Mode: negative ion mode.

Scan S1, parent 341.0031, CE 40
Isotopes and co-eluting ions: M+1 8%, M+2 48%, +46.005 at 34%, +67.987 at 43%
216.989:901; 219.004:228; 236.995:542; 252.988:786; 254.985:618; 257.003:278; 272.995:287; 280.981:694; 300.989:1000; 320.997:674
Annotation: Mass differences fit HF to 320.997, C2H4O2 to 280.981. No formula scored well. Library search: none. Observed at 6.4 min.

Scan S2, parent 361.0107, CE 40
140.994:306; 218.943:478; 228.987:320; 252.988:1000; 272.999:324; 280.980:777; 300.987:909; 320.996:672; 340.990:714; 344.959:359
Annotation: Mass differences fit C2H4O2 to 300.987. Candidate ion formulas, none certain: C8H14N2O10PS- (74% of fragment height). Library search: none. The spectrum may be mixed. Observed at 6.1 min.

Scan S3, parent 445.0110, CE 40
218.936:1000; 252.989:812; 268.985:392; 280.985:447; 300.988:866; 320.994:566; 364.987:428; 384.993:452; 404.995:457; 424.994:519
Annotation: Likely metal adduct ion. Estimated probability 0.56. The spectrum may be mixed. Observed at 6.3 min.

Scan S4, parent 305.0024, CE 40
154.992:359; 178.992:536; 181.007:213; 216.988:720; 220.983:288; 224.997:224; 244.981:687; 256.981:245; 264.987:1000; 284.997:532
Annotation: Likely metal adduct ion. Estimated probability 0.66. The spectrum may be mixed. Observed at 6.1 min.

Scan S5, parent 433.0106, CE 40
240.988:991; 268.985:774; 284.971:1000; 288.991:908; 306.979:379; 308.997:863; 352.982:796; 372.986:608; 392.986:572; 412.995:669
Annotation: Likely metal adduct ion. Estimated probability 0.56. The spectrum may be mixed. Observed at 6.4 min.

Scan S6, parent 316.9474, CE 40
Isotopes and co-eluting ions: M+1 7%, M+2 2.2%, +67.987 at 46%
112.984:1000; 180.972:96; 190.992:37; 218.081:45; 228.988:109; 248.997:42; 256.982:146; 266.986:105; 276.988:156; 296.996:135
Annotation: Reads as salt cluster ion (C5HO6F6Na2-). Estimated probability 0.86. Observed at 6.4 min.

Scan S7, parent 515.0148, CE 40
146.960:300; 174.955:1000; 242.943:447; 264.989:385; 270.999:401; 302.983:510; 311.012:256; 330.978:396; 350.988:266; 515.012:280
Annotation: Likely inorganic or metal-containing ion. A better scan would help confirm this. Estimated probability 0.78. The spectrum may be mixed. Observed at 6.3 min.

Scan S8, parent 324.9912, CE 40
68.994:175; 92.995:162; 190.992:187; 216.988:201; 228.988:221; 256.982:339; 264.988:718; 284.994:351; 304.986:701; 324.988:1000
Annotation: Likely metal adduct ion. Estimated probability 0.73. The spectrum may be mixed. Observed at 6.2 min.

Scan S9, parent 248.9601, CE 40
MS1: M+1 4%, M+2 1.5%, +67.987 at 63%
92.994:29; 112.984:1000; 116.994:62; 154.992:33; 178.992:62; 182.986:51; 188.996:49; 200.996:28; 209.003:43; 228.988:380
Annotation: Reads as salt cluster ion (C4O4F6Na-). Estimated probability 0.97. Observed at 6.2 min.

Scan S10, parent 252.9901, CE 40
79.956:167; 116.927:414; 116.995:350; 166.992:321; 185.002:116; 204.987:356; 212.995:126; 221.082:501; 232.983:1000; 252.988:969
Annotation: Reads as copper adduct ion (CuC9H11O3Na-). Estimated probability 0.60. The spectrum may be mixed. Observed at 6.3 min.

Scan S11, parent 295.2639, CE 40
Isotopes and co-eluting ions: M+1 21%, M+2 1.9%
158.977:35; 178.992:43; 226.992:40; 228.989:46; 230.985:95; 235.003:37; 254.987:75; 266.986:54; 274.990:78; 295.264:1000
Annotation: C19H35O2-; most likely C19H36O2 as [M-H]-. No structure assigned. Observed at 6.4 min.

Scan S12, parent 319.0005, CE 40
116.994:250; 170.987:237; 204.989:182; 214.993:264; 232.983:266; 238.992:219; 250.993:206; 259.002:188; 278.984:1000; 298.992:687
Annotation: Mass differences fit HF to 298.992. No formula scored well. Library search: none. The spectrum may be mixed. Observed at 6.2 min.

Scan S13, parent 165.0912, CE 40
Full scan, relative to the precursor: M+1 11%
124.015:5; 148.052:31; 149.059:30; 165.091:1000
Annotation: C10H13O2-; most likely C10H14O2 as [M-H]-. No structure assigned. Observed at 6.3 min.

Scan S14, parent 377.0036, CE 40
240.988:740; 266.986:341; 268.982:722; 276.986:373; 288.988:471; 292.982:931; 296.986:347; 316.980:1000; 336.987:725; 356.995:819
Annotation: Likely metal adduct ion. Estimated probability 0.53. The spectrum may be mixed. Observed at 6.2 min.

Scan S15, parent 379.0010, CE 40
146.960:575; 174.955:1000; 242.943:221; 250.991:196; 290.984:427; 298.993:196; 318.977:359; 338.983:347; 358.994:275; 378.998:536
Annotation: Mass differences fit C2H4O2 to 318.977. No formula scored well. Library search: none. The spectrum may be mixed. Observed at 6.2 min.

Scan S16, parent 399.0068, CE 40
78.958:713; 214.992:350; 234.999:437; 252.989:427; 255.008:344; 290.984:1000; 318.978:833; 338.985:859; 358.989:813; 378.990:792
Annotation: Mass differences fit C2H4O2 to 338.985. Candidate ion formulas, none certain: C11H16N2O8PS2- (93% of fragment height). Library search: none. The spectrum may be mixed. Observed at 6.4 min.

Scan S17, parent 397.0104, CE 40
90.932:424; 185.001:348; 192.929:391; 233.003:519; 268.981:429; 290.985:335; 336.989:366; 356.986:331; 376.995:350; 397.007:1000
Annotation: Likely metal adduct ion. Estimated probability 0.56. The spectrum may be mixed. Observed at 6.1 min.

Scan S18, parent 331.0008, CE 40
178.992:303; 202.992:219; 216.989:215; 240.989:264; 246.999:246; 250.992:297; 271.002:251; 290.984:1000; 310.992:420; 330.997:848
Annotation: Likely metal adduct ion. Estimated probability 0.56. The spectrum may be mixed. Observed at 6.2 min.

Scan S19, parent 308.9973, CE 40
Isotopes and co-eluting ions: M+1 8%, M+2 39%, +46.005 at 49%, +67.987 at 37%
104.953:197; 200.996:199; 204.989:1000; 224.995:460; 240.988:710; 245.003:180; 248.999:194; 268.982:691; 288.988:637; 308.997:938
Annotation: Ion formula probably C12H3F6O3-. Observed at 6.2 min.

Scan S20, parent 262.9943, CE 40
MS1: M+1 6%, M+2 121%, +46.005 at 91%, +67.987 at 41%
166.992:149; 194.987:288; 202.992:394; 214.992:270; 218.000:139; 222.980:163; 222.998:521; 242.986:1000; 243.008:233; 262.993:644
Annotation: Ion formula probably C11HF6O-. This ion alone may not settle the call. Estimated probability 0.63. Observed at 6.4 min.
Fragment ions: 194.987 C7F5O- loss of C4HF | 262.993 C11HF6O- (precursor)

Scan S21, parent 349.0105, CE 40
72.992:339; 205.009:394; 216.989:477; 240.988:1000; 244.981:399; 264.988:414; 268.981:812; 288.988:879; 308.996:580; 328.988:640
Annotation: Mass differences fit C2H4O2 to 288.988. No formula scored well. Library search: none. The spectrum may be mixed. Observed at 6.1 min.

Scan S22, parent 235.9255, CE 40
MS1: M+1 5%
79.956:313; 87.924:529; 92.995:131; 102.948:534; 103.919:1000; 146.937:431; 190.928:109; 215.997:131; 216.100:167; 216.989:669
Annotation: Likely inorganic or metal-containing ion. Estimated probability 0.80. Observed at 6.4 min.

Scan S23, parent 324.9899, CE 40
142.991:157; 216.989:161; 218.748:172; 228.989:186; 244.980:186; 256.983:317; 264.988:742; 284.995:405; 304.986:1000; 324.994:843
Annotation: Likely metal adduct ion. Estimated probability 0.73. The spectrum may be mixed. Observed at 6.4 min.

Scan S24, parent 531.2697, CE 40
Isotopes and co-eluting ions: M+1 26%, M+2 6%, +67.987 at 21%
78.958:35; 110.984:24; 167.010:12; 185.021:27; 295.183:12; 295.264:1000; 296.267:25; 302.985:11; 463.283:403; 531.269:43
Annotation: C24H45NaO9P-; most likely C23H45O7P as [M-H+HCOONa]-. No structure assigned. Likely class: Glycerophospholipids. This ion alone may not settle the call. Estimated probability 0.87. Observed at 6.3 min.
Fragment ions: 295.264 C19H35O2- | 531.269 C24H45NaO9P- (precursor)

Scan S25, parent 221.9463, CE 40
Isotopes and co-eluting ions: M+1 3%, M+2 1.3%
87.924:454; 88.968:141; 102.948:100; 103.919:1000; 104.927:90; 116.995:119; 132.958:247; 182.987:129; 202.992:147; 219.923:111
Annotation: Likely inorganic or metal-containing ion. Estimated probability 0.80. Observed at 6.3 min.

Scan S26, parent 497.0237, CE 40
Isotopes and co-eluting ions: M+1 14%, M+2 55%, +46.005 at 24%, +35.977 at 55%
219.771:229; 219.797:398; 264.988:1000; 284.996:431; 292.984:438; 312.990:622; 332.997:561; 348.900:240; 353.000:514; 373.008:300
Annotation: Candidate ion formulas, none certain: C20H18ClN2O7S2- (82% of fragment height). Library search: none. Observed at 6.4 min.

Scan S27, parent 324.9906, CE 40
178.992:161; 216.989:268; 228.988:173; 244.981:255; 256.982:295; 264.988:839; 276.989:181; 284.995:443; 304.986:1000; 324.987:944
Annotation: Likely metal adduct ion. Estimated probability 0.73. The spectrum may be mixed. Observed at 6.3 min.

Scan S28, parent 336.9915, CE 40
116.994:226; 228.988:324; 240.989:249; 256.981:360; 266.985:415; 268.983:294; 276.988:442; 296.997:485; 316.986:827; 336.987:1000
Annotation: Likely metal adduct ion. Estimated probability 0.64. The spectrum may be mixed. Observed at 6.4 min.

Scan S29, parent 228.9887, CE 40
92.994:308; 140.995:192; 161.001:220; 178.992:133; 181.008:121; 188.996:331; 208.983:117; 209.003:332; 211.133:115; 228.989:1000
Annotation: Composition C8F7-; not identified further. This ion alone may not settle the call. The spectrum may be mixed. Observed at 6.2 min.

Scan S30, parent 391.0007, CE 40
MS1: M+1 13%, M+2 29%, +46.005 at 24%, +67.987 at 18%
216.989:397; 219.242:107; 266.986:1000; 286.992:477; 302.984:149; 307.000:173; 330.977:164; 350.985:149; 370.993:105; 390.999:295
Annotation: Mass differences fit HF to 370.993, C2H4O2 to 330.977. No formula scored well. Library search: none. Observed at 6.2 min.

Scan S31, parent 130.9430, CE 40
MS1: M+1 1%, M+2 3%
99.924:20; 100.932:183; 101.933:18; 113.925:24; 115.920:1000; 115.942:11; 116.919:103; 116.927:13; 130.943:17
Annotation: Likely inorganic or metal-containing ion. Estimated probability 0.80. Observed at 6.3 min.

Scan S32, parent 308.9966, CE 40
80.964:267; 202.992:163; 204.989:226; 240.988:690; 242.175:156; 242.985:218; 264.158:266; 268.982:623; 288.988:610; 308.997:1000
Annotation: Ion formula probably C12H3F6O3-. Some main peaks are unassigned, so the spectrum may be mixed. The spectrum may be mixed. Observed at 6.4 min.

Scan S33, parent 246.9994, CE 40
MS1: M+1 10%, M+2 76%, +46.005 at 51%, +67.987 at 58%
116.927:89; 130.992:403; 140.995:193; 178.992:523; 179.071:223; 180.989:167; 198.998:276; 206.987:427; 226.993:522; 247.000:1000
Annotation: C8H2F7O-; most likely C8H3F7O as [M-H]-. No structure assigned. Observed at 6.3 min.

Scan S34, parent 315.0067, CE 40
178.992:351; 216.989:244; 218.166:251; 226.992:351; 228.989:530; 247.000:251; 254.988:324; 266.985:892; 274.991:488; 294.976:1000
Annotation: Reads as cobalt adduct ion (CoC7H16N2O6S-). Estimated probability 0.58. The spectrum may be mixed. Observed at 6.4 min.

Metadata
Sample origin: Edwardsiella tarda
MS platform: Agilent 6470A
Sample: material: Bacterial cells; treatment: control (no arginine); time: 5 h; strain: ATCC 15947; medium: M9 minimal medium; chromatography: Normal phase; Agilent ZORBAX Eclipse Plus C18 (100 x 2.1 mm, 3.5 µm)
Dataset: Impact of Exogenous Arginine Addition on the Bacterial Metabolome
